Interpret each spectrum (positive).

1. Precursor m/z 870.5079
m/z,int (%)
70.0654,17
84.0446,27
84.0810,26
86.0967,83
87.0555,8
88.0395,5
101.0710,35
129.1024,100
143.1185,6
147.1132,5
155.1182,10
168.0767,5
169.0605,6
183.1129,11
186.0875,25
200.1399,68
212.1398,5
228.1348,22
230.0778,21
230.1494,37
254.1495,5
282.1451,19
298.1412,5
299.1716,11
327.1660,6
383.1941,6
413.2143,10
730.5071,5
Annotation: Tentative composition C39H69N10O12+. What was isolated is the M+1 isotope of that ion. Observed at 2.4 min.

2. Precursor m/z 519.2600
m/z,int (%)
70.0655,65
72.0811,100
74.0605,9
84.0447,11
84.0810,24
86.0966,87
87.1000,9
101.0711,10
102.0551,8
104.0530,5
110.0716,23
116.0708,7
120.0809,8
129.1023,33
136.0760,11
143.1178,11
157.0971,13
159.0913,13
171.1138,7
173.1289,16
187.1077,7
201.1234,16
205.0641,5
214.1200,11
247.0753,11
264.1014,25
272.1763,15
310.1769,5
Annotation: Tentative composition C21H39N6O7S+. Another ion of the same compound would help confirm this. Observed at 2.4 min.

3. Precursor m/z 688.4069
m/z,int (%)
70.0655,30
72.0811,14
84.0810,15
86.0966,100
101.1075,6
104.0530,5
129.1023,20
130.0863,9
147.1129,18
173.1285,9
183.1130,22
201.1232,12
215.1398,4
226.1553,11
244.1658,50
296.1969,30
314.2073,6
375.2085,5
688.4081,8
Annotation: Tentative composition C31H58N7O8S+. Observed at 2.4 min.
Candidates for C31H57N7O8S [M+H]+, with the chance of each: CCC(C)C(NC(=O)C(NC(=O)C(N)C(C)C)C(C)O)C(=O)NC(CCSC)C(=O)N1CCCC1C(=O)NC(CCCCN)C(=O)O: 0.21 | something else: 0.79

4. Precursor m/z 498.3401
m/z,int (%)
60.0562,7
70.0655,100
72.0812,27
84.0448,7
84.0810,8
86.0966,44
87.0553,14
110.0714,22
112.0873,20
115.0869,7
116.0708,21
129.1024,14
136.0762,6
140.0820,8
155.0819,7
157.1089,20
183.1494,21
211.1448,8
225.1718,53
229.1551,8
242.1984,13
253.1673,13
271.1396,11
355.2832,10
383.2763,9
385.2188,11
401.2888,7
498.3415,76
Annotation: Likely formula C23H43N7O5 ([M+H]+, ion C23H44N7O5+). Observed at 2.4 min.
Candidates for C23H43N7O5 [M+H]+, with the chance of each: CCC(C)C(NC(=O)C(N)CCCNC(=N)N)C(=O)NC(C(=O)N1CCCC1C(=O)O)C(C)CC (in silico): 0.04 | CCC(C)C(NC(=O)C(N)CCCNC(=N)N)C(=O)NC(CC(C)C)C(=O)N1CCCC1C(=O)O (in silico): 0.03 | CCC(C)C(NC(=O)C(CC(C)C)NC(=O)C(N)CCCNC(=N)N)C(=O)N1CCCC1C(=O)O (in silico): 0.03 | something else: 0.90

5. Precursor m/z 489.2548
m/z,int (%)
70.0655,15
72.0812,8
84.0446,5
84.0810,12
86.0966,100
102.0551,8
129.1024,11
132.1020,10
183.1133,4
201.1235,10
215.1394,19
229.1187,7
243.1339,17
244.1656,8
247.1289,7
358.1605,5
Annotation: Likely formula C21H36N4O9 ([M+H]+, ion C21H37N4O9+). Observed at 2.4 min.

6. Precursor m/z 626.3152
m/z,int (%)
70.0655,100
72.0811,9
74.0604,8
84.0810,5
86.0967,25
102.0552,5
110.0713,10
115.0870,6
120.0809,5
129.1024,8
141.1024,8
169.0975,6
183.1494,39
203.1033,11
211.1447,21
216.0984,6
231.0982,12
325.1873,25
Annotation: By mass alone: 129.1024 C6H13N2O+, 110.0713 C5H8N3+, 86.0967 C5H12N+, 72.0811 C4H10N+, 70.0655 C4H8N+. Observed at 2.4 min.

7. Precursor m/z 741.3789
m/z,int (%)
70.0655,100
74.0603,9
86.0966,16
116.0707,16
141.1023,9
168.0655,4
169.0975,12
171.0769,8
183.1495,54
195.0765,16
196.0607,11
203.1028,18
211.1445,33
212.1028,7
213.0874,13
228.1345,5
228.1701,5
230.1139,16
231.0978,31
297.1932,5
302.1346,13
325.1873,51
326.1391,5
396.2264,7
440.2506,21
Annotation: Likely formula C32H52N8O12 ([M+H]+, ion C32H53N8O12+). Observed at 2.4 min.
Candidates for C32H52N8O12 [M+H]+, with the chance of each: CC(C)CC(NC(=O)C1CCCN1C(=O)C(C)NC(=O)C(CCC(=O)O)NC(=O)C(N)C(C)O)C(=O)NC(CC(N)=O)C(=O)N1CCCC1C(=O)O (in silico): 0.12 | something else: 0.88

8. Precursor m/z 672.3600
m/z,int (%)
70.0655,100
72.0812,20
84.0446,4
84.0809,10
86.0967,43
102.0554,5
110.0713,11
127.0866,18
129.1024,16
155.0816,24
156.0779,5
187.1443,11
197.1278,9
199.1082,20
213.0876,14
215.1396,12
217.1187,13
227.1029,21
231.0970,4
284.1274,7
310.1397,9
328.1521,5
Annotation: By mass alone: 155.0816 C7H11N2O2+, 127.0866 C6H11N2O+, 86.0967 C5H12N+, 72.0812 C4H10N+, 70.0655 C4H8N+. Observed at 2.4 min.

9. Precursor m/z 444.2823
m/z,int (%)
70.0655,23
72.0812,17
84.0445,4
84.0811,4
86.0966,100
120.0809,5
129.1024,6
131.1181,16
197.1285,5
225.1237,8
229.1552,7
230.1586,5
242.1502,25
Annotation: Tentative composition C20H38N5O6+. Observed at 2.4 min.

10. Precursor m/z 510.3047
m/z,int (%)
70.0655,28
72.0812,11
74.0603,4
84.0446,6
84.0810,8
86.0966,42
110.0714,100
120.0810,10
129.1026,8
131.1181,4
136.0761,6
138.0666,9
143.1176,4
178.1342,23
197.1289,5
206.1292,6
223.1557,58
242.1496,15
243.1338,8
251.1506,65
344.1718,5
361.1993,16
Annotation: Likely formula C23H39N7O6 ([M+H]+, ion C23H40N7O6+). Observed at 2.4 min.

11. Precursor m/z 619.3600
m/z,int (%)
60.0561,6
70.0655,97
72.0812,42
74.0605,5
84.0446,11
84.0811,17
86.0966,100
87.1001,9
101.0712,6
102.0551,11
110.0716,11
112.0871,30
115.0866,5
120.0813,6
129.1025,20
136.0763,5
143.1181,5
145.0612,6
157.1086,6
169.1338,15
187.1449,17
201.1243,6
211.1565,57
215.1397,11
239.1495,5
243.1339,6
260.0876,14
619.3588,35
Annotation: By mass alone: 129.1025 C6H13N2O+, 112.0871 C5H10N3+, 86.0966 C5H12N+, 72.0812 C4H10N+, 70.0655 C4H8N+. Observed at 2.5 min.

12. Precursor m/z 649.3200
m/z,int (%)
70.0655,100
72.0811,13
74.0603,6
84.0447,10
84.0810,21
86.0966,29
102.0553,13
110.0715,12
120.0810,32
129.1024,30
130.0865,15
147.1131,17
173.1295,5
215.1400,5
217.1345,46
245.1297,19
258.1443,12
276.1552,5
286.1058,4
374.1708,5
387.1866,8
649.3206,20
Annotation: By mass alone: 129.1024 C6H13N2O+, 120.0810 C8H10N+, 86.0966 C5H12N+, 84.0810 C5H10N+, 70.0655 C4H8N+. Observed at 2.5 min.

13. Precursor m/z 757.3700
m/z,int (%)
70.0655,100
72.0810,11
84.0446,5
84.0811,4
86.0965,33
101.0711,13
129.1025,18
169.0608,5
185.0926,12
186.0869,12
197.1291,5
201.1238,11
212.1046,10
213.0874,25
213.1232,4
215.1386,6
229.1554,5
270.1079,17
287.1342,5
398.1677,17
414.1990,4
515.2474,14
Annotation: Tentative composition C32H53N8O13+. Observed at 2.5 min.

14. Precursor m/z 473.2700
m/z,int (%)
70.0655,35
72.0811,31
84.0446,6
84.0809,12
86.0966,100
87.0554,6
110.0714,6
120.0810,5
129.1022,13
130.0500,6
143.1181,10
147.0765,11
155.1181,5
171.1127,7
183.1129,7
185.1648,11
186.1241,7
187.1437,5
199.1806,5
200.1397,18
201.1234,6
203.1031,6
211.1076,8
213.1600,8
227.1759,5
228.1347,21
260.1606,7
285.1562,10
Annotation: By mass alone: 129.1022 C6H13N2O+, 86.0966 C5H12N+, 84.0809 C5H10N+, 72.0811 C4H10N+, 70.0655 C4H8N+. Observed at 2.5 min.

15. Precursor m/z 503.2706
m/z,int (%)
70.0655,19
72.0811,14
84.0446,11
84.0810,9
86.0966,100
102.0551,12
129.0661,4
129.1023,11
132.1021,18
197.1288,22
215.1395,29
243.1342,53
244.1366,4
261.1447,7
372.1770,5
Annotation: Tentatively CC(C)CC(N)C(=O)NC(CCC(=O)O)C(=O)NC(CCC(=O)O)C(=O)NC(CC(C)C)C(=O)O or a related isomer (C22H38N4O9, [M+H]+). Observed at 2.5 min.
Candidates for C22H38N4O9 [M+H]+, with the chance of each: CC(C)CC(N)C(=O)NC(CCC(=O)O)C(=O)NC(CCC(=O)O)C(=O)NC(CC(C)C)C(=O)O: 0.34 | something else: 0.66

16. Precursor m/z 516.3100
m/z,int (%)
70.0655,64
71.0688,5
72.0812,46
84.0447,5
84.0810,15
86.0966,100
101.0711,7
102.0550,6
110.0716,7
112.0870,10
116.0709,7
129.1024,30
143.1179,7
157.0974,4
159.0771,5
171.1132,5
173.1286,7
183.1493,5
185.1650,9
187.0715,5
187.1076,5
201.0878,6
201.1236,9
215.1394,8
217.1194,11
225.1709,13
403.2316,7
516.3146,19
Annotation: By mass alone: 129.1024 C6H13N2O+, 86.0966 C5H12N+, 84.0810 C5H10N+, 72.0812 C4H10N+, 70.0655 C4H8N+. Candidate ion formulas, none certain: C25H46N3O6S+ (score 0.11, explains 95%). Observed at 2.5 min.

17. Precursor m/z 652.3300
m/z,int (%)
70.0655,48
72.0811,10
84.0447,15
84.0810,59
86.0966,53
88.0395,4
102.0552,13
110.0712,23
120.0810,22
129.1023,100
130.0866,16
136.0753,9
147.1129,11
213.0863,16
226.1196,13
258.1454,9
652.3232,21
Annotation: Tentative composition C29H46N7O10+. Another ion of the same compound would help confirm this. Observed at 2.5 min.

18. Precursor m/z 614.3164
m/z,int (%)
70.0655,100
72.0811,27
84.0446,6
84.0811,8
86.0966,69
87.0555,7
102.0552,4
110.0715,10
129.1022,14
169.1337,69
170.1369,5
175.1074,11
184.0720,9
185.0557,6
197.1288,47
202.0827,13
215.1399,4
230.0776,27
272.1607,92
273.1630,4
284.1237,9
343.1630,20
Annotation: Likely formula C26H43N7O10 ([M+H]+, ion C26H44N7O10+). Class: Polypeptides. This scan alone may not settle the call. Observed at 2.5 min.

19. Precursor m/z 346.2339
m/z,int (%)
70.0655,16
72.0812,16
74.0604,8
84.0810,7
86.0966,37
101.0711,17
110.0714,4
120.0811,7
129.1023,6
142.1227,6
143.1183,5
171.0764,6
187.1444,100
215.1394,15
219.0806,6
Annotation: Tentatively Thr-Ile-Leu, CCC(C)C(NC(=O)C(N)C(C)O)C(=O)NC(CC(C)C)C(=O)O or a related isomer (C16H31N3O5, [M+H]+). Observed at 2.5 min.
Candidates for C16H31N3O5 [M+H]+, with the chance of each: Thr-Ile-Leu, CCC(C)C(NC(=O)C(N)C(C)O)C(=O)NC(CC(C)C)C(=O)O: 0.08 | Thr-Ile-Ile, CCC(C)C(NC(=O)C(NC(=O)C(N)C(C)O)C(C)CC)C(=O)O: 0.05 | Thr-Leu-Leu, CC(C)CC(NC(=O)C(CC(C)C)NC(=O)C(N)C(C)O)C(=O)O: 0.05 | Thr-Leu-Ile, CCC(C)C(NC(=O)C(CC(C)C)NC(=O)C(N)C(C)O)C(=O)O: 0.04 | something else: 0.78

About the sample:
Sample origin: Mus musculus
Instrument: Q Exactive
Preparation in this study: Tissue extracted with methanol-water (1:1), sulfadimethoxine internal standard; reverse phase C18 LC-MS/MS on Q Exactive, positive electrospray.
Material: jejunum
Extract: methanol-water (1:1)
Method: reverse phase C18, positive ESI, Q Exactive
Dataset: ABX 3D Mouse Plates 1-16
